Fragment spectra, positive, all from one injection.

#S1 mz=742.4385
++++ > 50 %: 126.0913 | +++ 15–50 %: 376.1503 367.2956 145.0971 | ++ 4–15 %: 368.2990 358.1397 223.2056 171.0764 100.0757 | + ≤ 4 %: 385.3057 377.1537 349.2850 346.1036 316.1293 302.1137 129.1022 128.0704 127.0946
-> Best ion formula, uncertain: C39H60N5O9+. RT 7.8 min.
Assigned peaks: 100.0757 C5H10NO+ | 126.0913 C7H12NO+ | 145.0971 C6H13N2O2+ | 171.0764 C7H11N2O3+ | 223.2056 C15H27O+ | 358.1397 C18H20N3O5+ | 367.2956 C21H39N2O3+ | 376.1503 C18H22N3O6+

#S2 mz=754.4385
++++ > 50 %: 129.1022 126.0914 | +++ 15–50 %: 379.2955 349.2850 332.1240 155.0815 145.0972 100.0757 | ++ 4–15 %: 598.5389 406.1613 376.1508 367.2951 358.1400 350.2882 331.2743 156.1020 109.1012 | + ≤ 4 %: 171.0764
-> By mass alone: 156.1020 C8H14NO2+, 155.0815 C7H11N2O2+, 145.0972 C6H13N2O2+, 126.0914 C7H12NO+, 109.1012 C8H13+. RT 7.8 min.

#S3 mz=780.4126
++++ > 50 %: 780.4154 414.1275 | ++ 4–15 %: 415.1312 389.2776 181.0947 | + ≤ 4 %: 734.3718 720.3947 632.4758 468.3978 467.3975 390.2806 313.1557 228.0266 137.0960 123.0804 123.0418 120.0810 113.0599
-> Tentatively Nocardimicin B, CCCCCCCCCCCC(OC(=O)C(CCCCN(O)C(C)=O)NC(=O)c1coc(-c2ccccc2O)n1)C(C)C(=O)NC1CCCCN(O)C1=O or a related isomer (C39H59N5O10, [M+Na]+). Class: Carboxylic acids and derivatives. RT 7.9 min.
Possible structures for C39H59N5O10 [M+Na]+ (probability): Nocardimicin B, CCCCCCCCCCCC(OC(=O)C(CCCCN(O)C(C)=O)NC(=O)c1coc(-c2ccccc2O)n1)C(C)C(=O)NC1CCCCN(O)C1=O 54% | none of these 46%
Assigned peaks: 181.0947 C7H14N2NaO2+ | 228.0266 C10H7NNaO4+ | 720.3947 C37H55N5NaO8+ | 780.4154 precursor

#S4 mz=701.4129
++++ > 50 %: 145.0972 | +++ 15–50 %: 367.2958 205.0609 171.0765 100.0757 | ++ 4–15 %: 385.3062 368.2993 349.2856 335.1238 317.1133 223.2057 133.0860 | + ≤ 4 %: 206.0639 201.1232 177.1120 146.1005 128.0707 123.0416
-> By mass alone: 171.0765 C7H11N2O3+, 145.0972 C6H13N2O2+, 133.0860 C6H13O3+, 100.0757 C5H10NO+. RT 7.9 min.

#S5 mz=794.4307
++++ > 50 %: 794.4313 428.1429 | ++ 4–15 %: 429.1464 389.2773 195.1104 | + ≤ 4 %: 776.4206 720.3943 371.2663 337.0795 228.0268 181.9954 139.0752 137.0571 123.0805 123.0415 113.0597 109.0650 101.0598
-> Best ion formula, uncertain: C40H61N5NaO10+. RT 8.0 min.
Possible structures for C40H61N5O10 [M+Na]+ (probability): Nocobactin NA-b, CCCCCCCCCCCC(OC(=O)C(CCCCN(O)C(C)=O)NC(=O)c1nc(-c2ccccc2O)oc1C)C(C)C(=O)NC1CCCCN(O)C1=O 38% | CCCCCCCCCCCC(OC(=O)C(CCCCN(O)C(=O)CC)NC(=O)c1coc(-c2ccccc2O)n1)C(C)C(=O)NC1CCCCN(O)C1=O 9% | none of these 53%
Assigned peaks: 123.0805 C8H11O+ | 195.1104 C8H16N2NaO2+ | 228.0268 C10H7NNaO4+ | 794.4313 precursor

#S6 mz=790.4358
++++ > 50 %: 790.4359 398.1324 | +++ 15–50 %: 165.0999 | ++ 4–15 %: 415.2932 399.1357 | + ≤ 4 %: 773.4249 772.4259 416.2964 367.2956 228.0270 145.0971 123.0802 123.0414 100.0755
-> Best ion formula, uncertain: C41H61N5NaO9+. This ion alone may not settle the call. RT 8.0 min.
Assigned peaks: 165.0999 C7H14N2NaO+ | 790.4359 precursor

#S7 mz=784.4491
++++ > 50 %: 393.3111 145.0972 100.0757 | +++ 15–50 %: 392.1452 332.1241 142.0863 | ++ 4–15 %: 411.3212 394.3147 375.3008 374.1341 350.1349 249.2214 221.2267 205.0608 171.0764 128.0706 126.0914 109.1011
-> By mass alone: 171.0764 C7H11N2O3+, 145.0972 C6H13N2O2+, 142.0863 C7H12NO2+, 126.0914 C7H12NO+, 109.1011 C8H13+. RT 8.0 min.

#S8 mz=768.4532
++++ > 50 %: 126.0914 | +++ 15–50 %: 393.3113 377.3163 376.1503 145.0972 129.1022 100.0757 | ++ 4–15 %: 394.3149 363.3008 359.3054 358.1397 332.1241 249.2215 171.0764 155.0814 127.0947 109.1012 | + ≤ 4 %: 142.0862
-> Best ion formula, uncertain: C41H62N5O9+. RT 8.1 min.
Assigned peaks: 100.0757 C5H10NO+ | 109.1012 C8H13+ | 126.0914 C7H12NO+ | 129.1022 C6H13N2O+ | 145.0972 C6H13N2O2+ | 155.0814 C7H11N2O2+ | 171.0764 C7H11N2O3+ | 249.2215 C17H29O+ | 332.1241 C16H18N3O5+ | 358.1397 C18H20N3O5+ | 359.3054 C23H39N2O+ | 363.3008 C22H39N2O2+ | 376.1503 C18H22N3O6+ | 377.3163 C23H41N2O2+ | 393.3113 C23H41N2O3+

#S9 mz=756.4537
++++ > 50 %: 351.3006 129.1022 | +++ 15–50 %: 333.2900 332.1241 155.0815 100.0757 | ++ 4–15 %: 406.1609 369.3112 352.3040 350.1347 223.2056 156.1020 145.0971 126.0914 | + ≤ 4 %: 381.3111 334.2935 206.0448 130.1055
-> Likely formula C40H61N5O9 ([M+H]+, ion C40H62N5O9+). Class: Carboxylic acids and derivatives. RT 8.1 min.
Assigned peaks: 100.0757 C5H10NO+ | 126.0914 C7H12NO+ | 129.1022 C6H13N2O+ | 145.0971 C6H13N2O2+ | 155.0815 C7H11N2O2+ | 156.1020 C8H14NO2+ | 223.2056 C15H27O+ | 332.1241 C16H18N3O5+ | 333.2900 C21H37N2O+ | 350.1347 C16H20N3O6+ | 351.3006 C21H39N2O2+ | 369.3112 C21H41N2O3+

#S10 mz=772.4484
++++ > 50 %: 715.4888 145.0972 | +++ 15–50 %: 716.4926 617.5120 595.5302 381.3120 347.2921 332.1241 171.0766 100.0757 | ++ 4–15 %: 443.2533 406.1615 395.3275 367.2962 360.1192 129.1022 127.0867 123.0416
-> Composition C40H62N5O10+; not identified further. RT 8.1 min.
Assigned peaks: 100.0757 C5H10NO+ | 127.0867 C6H11N2O+ | 129.1022 C6H13N2O+ | 145.0972 C6H13N2O2+ | 171.0766 C7H11N2O3+ | 332.1241 C16H18N3O5+ | 347.2921 C18H39N2O4+ | 360.1192 C17H18N3O6+ | 367.2962 C21H39N2O3+ | 381.3120 C22H41N2O3+ | 395.3275 C23H43N2O3+ | 406.1615 C19H24N3O7+ | 443.2533 C25H35N2O5+

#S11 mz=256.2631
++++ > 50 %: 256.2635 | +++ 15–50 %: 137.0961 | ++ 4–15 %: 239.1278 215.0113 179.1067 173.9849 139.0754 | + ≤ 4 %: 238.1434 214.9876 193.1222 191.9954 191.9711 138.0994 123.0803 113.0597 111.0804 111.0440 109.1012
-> Best ion formula, uncertain: C16H34NO+. This spectrum alone may not be enough to confirm it. RT 8.2 min.

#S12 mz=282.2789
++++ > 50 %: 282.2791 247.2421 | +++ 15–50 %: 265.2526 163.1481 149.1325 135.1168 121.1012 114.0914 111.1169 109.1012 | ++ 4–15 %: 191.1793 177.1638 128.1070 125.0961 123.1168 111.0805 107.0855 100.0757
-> A weak lead: FA 18:1 amide, C18H35NO, [M+H]+. RT 8.2 min.
Assigned peaks: 100.0757 C5H10NO+ | 107.0855 C8H11+ | 109.1012 C8H13+ | 111.0805 C7H11O+ | 111.1169 C8H15+ | 114.0914 C6H12NO+ | 121.1012 C9H13+ | 123.1168 C9H15+ | 125.0961 C8H13O+ | 128.1070 C7H14NO+ | 135.1168 C10H15+ | 149.1325 C11H17+ | 247.2421 C18H31+ | 265.2526 C18H33O+ | 282.2791 precursor

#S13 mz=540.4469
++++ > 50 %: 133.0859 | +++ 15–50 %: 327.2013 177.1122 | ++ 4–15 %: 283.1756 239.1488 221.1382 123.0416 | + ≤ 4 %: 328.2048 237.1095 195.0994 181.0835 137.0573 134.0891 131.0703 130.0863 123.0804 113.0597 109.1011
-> Tentatively CCCCCCCCCCCCCCOCCOCCOCCOCCOCCOCCOCCO or a related isomer (C28H58O8, [M+NH4]+). Class: Organooxygen compounds. RT 8.3 min.
Possible structures for C28H58O8 [M+NH4]+ (probability): CCCCCCCCCCCCCCOCCOCCOCCOCCOCCOCCOCCO 51% | CCCCCCCCCCCCC(C)OCCOCCOCCOCCOCCOCCOCCO (in silico) 3% | none of these 46%
Assigned peaks: 239.1488 C10H23O6+ | 283.1756 C12H27O7+ | 327.2013 C14H31O8+

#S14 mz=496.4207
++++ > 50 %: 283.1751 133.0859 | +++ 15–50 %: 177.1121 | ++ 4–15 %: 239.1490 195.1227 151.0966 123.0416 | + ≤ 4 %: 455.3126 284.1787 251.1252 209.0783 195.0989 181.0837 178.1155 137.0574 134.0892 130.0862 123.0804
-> Tentatively 3,6,9,12,15,18-Hexaoxadotriacontan-1-ol, CCCCCCCCCCCCCCOCCOCCOCCOCCOCCOCCO or a related isomer (C26H54O7, [M+NH4]+). Class: Organooxygen compounds. RT 8.3 min.
Possible structures for C26H54O7 [M+NH4]+ (probability): 3,6,9,12,15,18-Hexaoxadotriacontan-1-ol, CCCCCCCCCCCCCCOCCOCCOCCOCCOCCOCCO 43% | CCCCCCCCCCCCC(C)OCCOCCOCCOCCOCCOCCO (in silico) 7% | none of these 50%
Assigned peaks: 151.0966 C6H15O4+ | 195.1227 C8H19O5+ | 239.1490 C10H23O6+ | 283.1751 C12H27O7+

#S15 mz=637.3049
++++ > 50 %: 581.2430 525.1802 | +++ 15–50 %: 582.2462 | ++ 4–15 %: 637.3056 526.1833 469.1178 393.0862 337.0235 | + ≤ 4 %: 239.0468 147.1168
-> Best ion formula, uncertain: C33H51O8P2+. RT 8.3 min.
Possible structures for C33H50O8P2 [M+H]+ (probability): CC(C)(C)c1ccc(OP2(=O)OCC3(CO2)COP(=O)(Oc2ccc(C(C)(C)C)cc2C(C)(C)C)OC3)c(C(C)(C)C)c1 47% | none of these 53%
Assigned peaks: 337.0235 C11H15O8P2+ | 393.0862 C15H23O8P2+ | 469.1178 C21H27O8P2+ | 525.1802 C25H35O8P2+ | 581.2430 C29H43O8P2+ | 637.3056 precursor

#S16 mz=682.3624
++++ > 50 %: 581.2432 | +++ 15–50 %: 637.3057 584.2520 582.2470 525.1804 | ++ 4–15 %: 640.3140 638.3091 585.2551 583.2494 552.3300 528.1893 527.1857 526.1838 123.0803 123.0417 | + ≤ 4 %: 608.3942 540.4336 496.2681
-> Neutral losses: C2H7N to 637.3057. Formula candidates: C35H56NO10S+ 0.08. RT 8.3 min.

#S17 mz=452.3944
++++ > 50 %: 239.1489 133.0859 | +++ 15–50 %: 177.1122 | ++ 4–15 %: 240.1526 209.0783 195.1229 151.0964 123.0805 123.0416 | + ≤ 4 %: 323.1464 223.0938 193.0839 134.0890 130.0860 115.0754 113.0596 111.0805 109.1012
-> Likely formula C24H50O6 ([M+NH4]+, ion C24H54NO6+). Class: Organooxygen compounds. RT 8.3 min.
Possible structures for C24H50O6 [M+NH4]+ (probability): CCCCCCCCCCCCCCOCCOCCOCCOCCOCCO 30% | CCCCCCCCCCCCC(C)OCCOCCOCCOCCOCCO (in silico) 5% | none of these 65%
Assigned peaks: 123.0805 C8H11O+ | 151.0964 C6H15O4+ | 195.1229 C8H19O5+ | 239.1489 C10H23O6+

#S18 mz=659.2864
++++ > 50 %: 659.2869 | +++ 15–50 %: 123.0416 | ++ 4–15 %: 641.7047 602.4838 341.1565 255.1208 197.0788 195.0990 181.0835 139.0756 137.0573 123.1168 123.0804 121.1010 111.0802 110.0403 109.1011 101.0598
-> By mass alone: 123.1168 C9H15+, 121.1010 C9H13+, 109.1011 C8H13+, 101.0598 C5H9O2+. RT 8.3 min.

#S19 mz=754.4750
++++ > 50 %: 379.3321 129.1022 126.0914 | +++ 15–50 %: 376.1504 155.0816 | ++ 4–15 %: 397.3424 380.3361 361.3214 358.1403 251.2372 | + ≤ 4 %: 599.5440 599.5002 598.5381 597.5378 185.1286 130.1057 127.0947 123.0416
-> Best ion formula, uncertain: C41H64N5O8+. RT 8.3 min.
Assigned peaks: 126.0914 C7H12NO+ | 129.1022 C6H13N2O+ | 155.0816 C7H11N2O2+ | 251.2372 C17H31O+ | 358.1403 C18H20N3O5+ | 361.3214 C23H41N2O+ | 376.1504 C18H22N3O6+ | 379.3321 C23H43N2O2+ | 397.3424 C23H45N2O3+

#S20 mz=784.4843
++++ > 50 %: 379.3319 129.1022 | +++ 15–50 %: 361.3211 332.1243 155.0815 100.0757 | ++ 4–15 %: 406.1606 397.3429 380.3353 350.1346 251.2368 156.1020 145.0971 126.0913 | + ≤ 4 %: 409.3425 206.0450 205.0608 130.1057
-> Best ion formula, uncertain: C42H66N5O9+. RT 8.4 min.
Assigned peaks: 100.0757 C5H10NO+ | 126.0913 C7H12NO+ | 129.1022 C6H13N2O+ | 145.0971 C6H13N2O2+ | 155.0815 C7H11N2O2+ | 156.1020 C8H14NO2+ | 251.2368 C17H31O+ | 332.1243 C16H18N3O5+ | 350.1346 C16H20N3O6+ | 361.3211 C23H41N2O+ | 379.3319 C23H43N2O2+ | 397.3429 C23H45N2O3+

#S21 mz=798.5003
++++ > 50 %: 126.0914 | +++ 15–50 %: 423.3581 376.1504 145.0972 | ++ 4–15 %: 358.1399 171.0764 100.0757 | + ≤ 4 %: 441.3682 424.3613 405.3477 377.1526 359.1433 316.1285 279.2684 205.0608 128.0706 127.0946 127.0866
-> Likely formula C43H67N5O9 ([M+H]+, ion C43H68N5O9+). Class: Carboxylic acids and derivatives. RT 8.5 min.
Assigned peaks: 100.0757 C5H10NO+ | 126.0914 C7H12NO+ | 145.0972 C6H13N2O2+ | 171.0764 C7H11N2O3+ | 358.1399 C18H20N3O5+ | 376.1504 C18H22N3O6+ | 423.3581 C25H47N2O3+

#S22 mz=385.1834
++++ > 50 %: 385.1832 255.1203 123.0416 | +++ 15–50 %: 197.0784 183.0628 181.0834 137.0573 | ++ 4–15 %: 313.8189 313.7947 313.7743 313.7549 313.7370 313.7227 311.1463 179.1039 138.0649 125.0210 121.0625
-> Best ion formula, uncertain: C17H30NaO8+. RT 10.0 min.
Assigned peaks: 121.0625 C6H10NaO+ | 123.0416 C5H8NaO2+ | 125.0210 C4H6NaO3+ | 137.0573 C6H10NaO2+ | 179.1039 C9H16NaO2+ | 181.0834 C8H14NaO3+ | 183.0628 C7H12NaO4+ | 197.0784 C8H14NaO4+ | 255.1203 C11H20NaO5+ | 311.1463 C14H24NaO6+ | 385.1832 precursor

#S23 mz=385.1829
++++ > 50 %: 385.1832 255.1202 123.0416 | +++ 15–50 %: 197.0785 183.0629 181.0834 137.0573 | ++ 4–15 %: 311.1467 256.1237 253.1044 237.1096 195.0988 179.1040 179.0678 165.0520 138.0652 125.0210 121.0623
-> Best ion formula, uncertain: C17H30NaO8+. RT 10.7 min.
Assigned peaks: 121.0623 C6H10NaO+ | 123.0416 C5H8NaO2+ | 125.0210 C4H6NaO3+ | 137.0573 C6H10NaO2+ | 165.0520 C7H10NaO3+ | 179.0678 C8H12NaO3+ | 179.1040 C9H16NaO2+ | 181.0834 C8H14NaO3+ | 183.0629 C7H12NaO4+ | 195.0988 C9H16NaO3+ | 197.0785 C8H14NaO4+ | 237.1096 C11H18NaO4+ | 253.1044 C11H18NaO5+ | 255.1202 C11H20NaO5+ | 311.1467 C14H24NaO6+ | 385.1832 precursor

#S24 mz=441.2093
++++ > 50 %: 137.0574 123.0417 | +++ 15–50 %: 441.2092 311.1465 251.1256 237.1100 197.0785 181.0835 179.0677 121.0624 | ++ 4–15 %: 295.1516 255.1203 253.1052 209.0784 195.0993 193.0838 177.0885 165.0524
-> Likely formula C20H34O9 ([M+Na]+, ion C20H34NaO9+). RT 10.8 min.
Assigned peaks: 121.0624 C6H10NaO+ | 123.0417 C5H8NaO2+ | 137.0574 C6H10NaO2+ | 165.0524 C7H10NaO3+ | 177.0885 C9H14NaO2+ | 179.0677 C8H12NaO3+ | 181.0835 C8H14NaO3+ | 193.0838 C9H14NaO3+ | 195.0993 C9H16NaO3+ | 197.0785 C8H14NaO4+ | 209.0784 C9H14NaO4+ | 237.1100 C11H18NaO4+ | 251.1256 C12H20NaO4+ | 253.1052 C11H18NaO5+ | 255.1203 C11H20NaO5+ | 295.1516 C14H24NaO5+ | 311.1465 C14H24NaO6+ | 441.2092 precursor

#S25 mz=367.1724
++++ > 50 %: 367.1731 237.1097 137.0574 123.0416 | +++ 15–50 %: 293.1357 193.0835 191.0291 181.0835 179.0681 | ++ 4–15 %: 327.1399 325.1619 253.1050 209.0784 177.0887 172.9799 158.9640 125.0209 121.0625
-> Likely formula C17H28O7 ([M+Na]+, ion C17H28NaO7+). RT 10.8 min.
Assigned peaks: 121.0625 C6H10NaO+ | 123.0416 C5H8NaO2+ | 125.0209 C4H6NaO3+ | 137.0574 C6H10NaO2+ | 177.0887 C9H14NaO2+ | 179.0681 C8H12NaO3+ | 181.0835 C8H14NaO3+ | 193.0835 C9H14NaO3+ | 209.0784 C9H14NaO4+ | 237.1097 C11H18NaO4+ | 253.1050 C11H18NaO5+ | 293.1357 C14H22NaO5+ | 325.1619 C15H26NaO6+ | 327.1399 C14H24NaO7+ | 367.1731 precursor

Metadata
Species: Streptomyces sp.
Acquired on: Q Exactive
Extract: methanol
Medium: ISP-2 agar
Material: culture extract
Time: 14 days
Method: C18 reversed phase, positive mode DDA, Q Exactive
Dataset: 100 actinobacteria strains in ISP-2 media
